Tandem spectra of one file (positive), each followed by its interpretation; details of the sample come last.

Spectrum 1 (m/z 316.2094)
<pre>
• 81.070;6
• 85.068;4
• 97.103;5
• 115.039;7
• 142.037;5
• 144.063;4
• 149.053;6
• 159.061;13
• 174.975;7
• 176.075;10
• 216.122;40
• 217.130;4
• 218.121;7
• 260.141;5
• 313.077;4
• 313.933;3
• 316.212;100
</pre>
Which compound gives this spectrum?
Best ion formula, uncertain: C16H30NO5+. A better scan would help confirm this. It comes off at 1.5 min.

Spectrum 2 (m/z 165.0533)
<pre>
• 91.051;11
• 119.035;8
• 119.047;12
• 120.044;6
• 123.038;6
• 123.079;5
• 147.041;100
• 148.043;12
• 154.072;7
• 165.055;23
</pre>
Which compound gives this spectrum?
Best ion formula, uncertain: C9H9O3+. A better scan would help confirm this. It comes off at 2.9 min.

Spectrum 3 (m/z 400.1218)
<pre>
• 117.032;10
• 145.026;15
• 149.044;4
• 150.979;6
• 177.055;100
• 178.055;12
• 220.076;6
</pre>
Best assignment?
Likely formula C17H18O10 ([M+NH4]+, ion C17H22NO10+). This ion alone may not settle the call. It comes off at 3.1 min.
Peaks:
220.076 C15H10NO+
177.055 C10H9O3+
149.044 C5H9O5+
117.032 C8H5O+

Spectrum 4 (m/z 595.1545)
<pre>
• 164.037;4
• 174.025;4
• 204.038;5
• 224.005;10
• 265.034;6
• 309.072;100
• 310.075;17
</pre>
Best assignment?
Composition C32H28NaO10+; not identified further. A better scan would help confirm this. It comes off at 4.7 min.
Peaks:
309.072 C16H14NaO5+
265.034 C12H9O7+

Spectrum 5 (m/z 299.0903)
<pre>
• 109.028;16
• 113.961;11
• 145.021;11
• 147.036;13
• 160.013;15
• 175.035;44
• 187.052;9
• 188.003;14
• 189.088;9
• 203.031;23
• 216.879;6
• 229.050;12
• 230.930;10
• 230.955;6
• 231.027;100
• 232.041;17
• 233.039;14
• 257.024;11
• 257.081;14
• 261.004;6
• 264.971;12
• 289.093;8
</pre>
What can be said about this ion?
Best ion formula, uncertain: C17H15O5+. Much of the strong signal is not assigned to this ion. It comes off at 5.0 min.

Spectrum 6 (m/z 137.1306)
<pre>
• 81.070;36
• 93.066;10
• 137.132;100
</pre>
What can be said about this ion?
Composition C10H17+; not identified further. It comes off at 5.3 min.
Peaks:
137.132 C10H17+ precursor
81.070 C6H9+ (C4H8 lost)

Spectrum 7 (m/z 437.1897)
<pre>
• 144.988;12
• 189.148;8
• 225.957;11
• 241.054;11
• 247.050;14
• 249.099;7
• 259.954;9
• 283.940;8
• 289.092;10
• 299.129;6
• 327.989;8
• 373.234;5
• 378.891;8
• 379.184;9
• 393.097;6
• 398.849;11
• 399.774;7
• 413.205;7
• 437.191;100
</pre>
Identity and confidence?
Best ion formula, uncertain: C24H30NaO6+. This ion alone may not settle the call. It comes off at 6.2 min.

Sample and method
Species: Citrus medica
Mass spectrometer: maXis 4G
Strain: Citron
Material: leaf
Extract: ethanol
Data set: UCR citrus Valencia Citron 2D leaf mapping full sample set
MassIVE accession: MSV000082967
